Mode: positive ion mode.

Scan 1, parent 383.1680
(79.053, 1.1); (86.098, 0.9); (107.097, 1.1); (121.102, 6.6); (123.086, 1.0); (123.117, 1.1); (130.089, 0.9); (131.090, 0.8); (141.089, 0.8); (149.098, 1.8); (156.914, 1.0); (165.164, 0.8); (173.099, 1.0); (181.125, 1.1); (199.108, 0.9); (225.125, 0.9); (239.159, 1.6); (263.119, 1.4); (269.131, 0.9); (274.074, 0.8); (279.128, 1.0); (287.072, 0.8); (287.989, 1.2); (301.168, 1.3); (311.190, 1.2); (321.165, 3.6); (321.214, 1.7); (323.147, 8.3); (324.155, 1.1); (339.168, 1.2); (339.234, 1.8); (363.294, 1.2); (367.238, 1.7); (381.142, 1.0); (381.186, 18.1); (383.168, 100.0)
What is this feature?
Neutral losses: C2H4O2 to 323.147. Ion formula probably C17H28NaO8+. This scan alone may not settle the call. Elutes at 4.6 min.

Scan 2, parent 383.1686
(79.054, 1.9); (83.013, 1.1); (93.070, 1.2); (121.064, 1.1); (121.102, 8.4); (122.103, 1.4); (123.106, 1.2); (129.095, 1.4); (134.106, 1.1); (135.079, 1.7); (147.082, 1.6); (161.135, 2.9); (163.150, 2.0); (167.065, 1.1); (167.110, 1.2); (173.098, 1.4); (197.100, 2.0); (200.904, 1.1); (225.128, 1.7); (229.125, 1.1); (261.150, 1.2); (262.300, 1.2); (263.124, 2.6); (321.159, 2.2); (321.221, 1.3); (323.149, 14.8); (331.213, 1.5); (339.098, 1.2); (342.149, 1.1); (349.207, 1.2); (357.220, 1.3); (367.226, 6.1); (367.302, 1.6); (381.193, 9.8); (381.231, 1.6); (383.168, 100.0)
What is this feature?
Ion formula probably C17H28NaO8+. This scan alone may not settle the call. Elutes at 4.6 min.

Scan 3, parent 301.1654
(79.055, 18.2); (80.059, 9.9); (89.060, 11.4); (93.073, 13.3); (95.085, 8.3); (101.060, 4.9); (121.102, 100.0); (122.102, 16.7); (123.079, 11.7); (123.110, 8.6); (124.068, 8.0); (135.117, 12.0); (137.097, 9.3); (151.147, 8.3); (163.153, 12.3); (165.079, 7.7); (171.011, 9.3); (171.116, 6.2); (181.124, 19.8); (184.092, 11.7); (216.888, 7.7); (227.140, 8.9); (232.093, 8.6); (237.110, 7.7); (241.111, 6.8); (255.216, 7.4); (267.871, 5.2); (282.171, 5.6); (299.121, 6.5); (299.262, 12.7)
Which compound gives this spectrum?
Neutral losses: C6H12O6 to 121.102. Ion formula probably C15H25O6+. Confidence 0.56. Elutes at 4.6 min.
Structure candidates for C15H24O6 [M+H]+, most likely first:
- trimethyl 1,3,5-trimethylcyclohexane-1,3,5-tricarboxylate, COC(=O)C1(C)CC(C)(C(=O)OC)CC(C)(C(=O)OC)C1 14%
- 1-(2-carboxyhexyl)cyclohexane-1,2-dicarboxylic acid, CCCCC(CC1(C(=O)O)CCCCC1C(=O)O)C(=O)O 4%
- trimethyl 1,1,3-trimethylhex-5-ene-1,3,5-tricarboxylate, C=C(CC(C)(CC(C)(C)C(=O)OC)C(=O)OC)C(=O)OC 3%
- not listed 79%

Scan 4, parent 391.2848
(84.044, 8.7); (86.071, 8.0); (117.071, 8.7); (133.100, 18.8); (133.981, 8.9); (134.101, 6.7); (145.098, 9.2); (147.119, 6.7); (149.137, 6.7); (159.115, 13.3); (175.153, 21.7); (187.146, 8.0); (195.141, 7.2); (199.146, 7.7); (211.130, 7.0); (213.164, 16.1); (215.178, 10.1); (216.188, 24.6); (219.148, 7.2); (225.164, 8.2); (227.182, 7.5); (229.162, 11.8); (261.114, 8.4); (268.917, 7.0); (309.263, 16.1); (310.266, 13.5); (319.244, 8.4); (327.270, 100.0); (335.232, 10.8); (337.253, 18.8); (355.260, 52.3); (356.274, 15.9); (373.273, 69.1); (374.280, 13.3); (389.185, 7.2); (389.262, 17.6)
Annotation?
Neutral losses: H2O to 373.273, 3 H2O to 337.253, CH2O2 + H2O to 327.270. Composition C24H39O4+; not identified further. Confidence 1.00. Elutes at 4.8 min.

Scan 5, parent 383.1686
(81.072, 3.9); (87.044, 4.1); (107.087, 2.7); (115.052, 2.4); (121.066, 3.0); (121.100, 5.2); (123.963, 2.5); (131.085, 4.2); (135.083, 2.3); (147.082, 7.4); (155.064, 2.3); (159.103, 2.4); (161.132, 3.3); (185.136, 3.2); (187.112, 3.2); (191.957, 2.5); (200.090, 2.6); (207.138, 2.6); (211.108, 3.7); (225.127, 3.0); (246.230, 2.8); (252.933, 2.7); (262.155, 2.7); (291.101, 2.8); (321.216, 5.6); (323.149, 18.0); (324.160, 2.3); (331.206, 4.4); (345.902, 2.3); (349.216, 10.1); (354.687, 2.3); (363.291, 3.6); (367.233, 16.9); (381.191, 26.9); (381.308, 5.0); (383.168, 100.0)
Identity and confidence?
Ion formula probably C17H28NaO8+. This scan alone may not settle the call. Elutes at 4.6 min.

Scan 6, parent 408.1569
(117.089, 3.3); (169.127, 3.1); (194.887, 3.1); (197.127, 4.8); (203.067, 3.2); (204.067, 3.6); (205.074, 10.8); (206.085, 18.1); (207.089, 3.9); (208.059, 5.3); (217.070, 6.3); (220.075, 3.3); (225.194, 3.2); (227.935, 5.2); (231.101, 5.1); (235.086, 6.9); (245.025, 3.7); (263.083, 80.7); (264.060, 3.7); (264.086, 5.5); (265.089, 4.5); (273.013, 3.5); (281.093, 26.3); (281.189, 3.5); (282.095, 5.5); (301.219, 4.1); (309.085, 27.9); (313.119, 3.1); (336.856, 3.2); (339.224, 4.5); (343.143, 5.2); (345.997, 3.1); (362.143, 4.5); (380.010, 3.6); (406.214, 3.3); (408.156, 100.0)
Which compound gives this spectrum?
Ion formula probably C22H22N3O5+. This scan alone may not settle the call. Confidence 0.70. Elutes at 4.6 min.

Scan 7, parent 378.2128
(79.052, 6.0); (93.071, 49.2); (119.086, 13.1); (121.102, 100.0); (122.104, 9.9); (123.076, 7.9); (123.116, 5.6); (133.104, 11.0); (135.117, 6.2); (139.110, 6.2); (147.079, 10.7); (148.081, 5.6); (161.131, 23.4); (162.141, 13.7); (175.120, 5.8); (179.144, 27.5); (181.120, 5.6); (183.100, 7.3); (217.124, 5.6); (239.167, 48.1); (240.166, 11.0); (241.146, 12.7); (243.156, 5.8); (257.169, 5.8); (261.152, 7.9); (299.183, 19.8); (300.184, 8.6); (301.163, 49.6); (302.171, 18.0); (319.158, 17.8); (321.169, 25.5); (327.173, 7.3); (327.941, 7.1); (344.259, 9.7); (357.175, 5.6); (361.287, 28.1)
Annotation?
Ion formula probably C17H32NO8+. This scan alone may not settle the call. Confidence 0.78. Elutes at 4.6 min.

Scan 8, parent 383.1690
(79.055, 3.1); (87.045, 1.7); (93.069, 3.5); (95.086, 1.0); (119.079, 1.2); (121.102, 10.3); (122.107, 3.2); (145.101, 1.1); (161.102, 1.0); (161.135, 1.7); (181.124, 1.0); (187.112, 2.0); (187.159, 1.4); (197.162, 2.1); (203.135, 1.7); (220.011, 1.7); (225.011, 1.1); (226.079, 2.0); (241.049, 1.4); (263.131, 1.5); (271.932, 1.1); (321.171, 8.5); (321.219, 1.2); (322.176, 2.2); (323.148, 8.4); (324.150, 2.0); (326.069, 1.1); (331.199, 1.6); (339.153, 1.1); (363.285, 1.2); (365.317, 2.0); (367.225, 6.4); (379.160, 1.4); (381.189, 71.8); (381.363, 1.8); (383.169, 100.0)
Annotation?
Neutral losses: C2H4O2 to 323.148. Ion formula probably C17H28NaO8+. This scan alone may not settle the call. Elutes at 4.6 min.

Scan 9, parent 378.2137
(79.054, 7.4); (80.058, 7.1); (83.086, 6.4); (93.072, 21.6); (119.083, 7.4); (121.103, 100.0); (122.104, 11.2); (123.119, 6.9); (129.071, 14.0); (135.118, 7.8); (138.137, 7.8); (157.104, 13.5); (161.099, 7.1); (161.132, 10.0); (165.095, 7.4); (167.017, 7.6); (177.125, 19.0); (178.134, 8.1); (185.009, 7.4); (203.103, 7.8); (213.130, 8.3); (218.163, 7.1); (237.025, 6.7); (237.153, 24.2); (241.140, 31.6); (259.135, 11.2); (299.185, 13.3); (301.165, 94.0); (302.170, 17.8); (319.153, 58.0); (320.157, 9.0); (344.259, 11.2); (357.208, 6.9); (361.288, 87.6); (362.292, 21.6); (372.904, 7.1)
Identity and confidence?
Composition C17H32NO8+; not identified further. This scan alone may not settle the call. Elutes at 4.6 min.

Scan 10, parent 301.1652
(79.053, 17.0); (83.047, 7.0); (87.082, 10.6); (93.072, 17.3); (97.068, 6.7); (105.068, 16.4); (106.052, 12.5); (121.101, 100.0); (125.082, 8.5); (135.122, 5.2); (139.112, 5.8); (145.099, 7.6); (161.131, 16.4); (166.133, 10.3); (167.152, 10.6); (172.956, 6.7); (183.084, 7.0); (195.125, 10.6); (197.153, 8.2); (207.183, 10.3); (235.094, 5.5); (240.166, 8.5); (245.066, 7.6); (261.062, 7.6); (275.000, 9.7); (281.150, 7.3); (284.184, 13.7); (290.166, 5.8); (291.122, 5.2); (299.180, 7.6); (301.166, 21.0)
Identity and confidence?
Neutral losses: C6H12O6 to 121.101. Composition C15H25O6+; not identified further. This scan alone may not settle the call. Elutes at 4.6 min.

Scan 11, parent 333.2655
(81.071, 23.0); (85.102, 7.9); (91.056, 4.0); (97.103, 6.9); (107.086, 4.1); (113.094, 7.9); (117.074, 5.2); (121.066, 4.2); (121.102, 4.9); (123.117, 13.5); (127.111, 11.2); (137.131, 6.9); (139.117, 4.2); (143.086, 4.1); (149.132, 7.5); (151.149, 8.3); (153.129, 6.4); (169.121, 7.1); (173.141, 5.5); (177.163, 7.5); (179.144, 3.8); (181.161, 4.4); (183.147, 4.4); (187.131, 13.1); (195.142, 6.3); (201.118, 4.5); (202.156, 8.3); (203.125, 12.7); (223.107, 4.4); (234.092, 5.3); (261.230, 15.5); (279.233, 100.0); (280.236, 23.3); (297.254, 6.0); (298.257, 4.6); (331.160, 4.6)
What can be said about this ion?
Neutral losses: 3 H2O to 279.233. Ion C18H37O5+, likely [M+H]+ of C18H36O5; structure open. This scan alone may not settle the call. Confidence 0.74. Elutes at 4.7 min.
Structure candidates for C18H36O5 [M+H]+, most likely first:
- Isophloionolic acid, O=C(O)CCCCCCCC(O)C(O)CCCCCCCCO 5%
- 9,10,13-trihydroxystearic acid, CCCCCC(O)CCC(O)C(O)CCCCCCCC(=O)O 3%
- 9,10,12-trihydroxyoctadecanoic acid, CCCCCCC(O)CC(O)C(O)CCCCCCCC(=O)O 3%
- not listed 89%

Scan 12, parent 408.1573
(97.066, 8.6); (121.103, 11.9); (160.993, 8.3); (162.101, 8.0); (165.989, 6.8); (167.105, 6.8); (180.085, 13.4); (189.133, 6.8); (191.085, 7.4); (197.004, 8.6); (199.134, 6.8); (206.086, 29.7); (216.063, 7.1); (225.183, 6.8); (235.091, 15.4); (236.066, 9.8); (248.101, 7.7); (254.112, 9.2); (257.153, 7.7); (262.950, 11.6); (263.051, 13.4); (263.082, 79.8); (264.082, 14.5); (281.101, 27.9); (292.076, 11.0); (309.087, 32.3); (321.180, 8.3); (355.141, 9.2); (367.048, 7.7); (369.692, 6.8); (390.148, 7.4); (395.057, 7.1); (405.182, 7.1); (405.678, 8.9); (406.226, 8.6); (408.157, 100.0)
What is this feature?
Ion formula probably C22H22N3O5+. This scan alone may not settle the call. Confidence 0.64. Elutes at 4.6 min.

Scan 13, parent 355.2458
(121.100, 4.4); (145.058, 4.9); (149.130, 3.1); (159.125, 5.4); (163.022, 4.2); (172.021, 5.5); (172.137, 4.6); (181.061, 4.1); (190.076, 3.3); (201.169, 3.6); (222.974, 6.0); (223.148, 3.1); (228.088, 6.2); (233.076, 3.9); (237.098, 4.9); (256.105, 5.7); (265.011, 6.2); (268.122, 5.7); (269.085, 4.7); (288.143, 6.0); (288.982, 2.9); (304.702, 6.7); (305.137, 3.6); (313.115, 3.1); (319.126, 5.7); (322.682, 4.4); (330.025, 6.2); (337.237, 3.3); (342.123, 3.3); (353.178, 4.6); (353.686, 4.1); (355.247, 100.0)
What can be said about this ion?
Ion formula probably C18H36NaO5+. This ion alone may not settle the call. Elutes at 4.8 min.

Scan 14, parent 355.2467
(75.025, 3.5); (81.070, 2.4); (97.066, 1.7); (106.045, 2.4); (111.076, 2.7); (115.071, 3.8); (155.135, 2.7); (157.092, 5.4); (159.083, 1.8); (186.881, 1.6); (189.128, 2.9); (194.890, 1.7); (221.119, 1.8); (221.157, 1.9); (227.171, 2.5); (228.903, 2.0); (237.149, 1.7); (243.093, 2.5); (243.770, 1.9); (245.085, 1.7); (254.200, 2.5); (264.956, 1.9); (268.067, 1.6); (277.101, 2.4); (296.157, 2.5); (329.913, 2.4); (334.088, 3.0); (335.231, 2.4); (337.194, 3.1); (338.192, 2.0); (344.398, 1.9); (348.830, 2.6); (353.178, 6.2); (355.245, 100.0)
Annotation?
Ion formula probably C18H36NaO5+. This ion alone may not settle the call. Elutes at 4.8 min.

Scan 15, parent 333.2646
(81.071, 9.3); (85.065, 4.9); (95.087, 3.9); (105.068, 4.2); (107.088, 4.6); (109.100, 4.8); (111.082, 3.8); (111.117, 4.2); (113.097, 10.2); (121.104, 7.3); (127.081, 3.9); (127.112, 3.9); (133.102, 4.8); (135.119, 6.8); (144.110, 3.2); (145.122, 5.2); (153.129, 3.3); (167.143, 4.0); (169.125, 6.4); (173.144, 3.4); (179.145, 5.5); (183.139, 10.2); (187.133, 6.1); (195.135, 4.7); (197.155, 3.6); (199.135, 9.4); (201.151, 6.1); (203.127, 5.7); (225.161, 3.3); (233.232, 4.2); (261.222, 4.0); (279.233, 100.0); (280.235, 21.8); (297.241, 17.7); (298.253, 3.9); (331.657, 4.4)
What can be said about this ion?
Neutral losses: 3 H2O to 279.233. Ion C18H37O5+, likely [M+H]+ of C18H36O5; structure open. This scan alone may not settle the call. Confidence 0.76. Elutes at 4.8 min.
Structure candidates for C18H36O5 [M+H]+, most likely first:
- Isophloionolic acid, O=C(O)CCCCCCCC(O)C(O)CCCCCCCCO 13%
- 9,10,13-trihydroxystearic acid, CCCCCC(O)CCC(O)C(O)CCCCCCCC(=O)O 5%
- 9,10,12-trihydroxyoctadecanoic acid, CCCCCCC(O)CC(O)C(O)CCCCCCCC(=O)O 4%
- not listed 78%

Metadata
Sample origin: Homo sapiens
Mass spectrometer: maXis
Study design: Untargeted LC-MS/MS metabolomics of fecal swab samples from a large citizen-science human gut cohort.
Clinical group: healthy
Material: feces
Extract: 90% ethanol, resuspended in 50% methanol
Data set: AmericanGut3K dataset
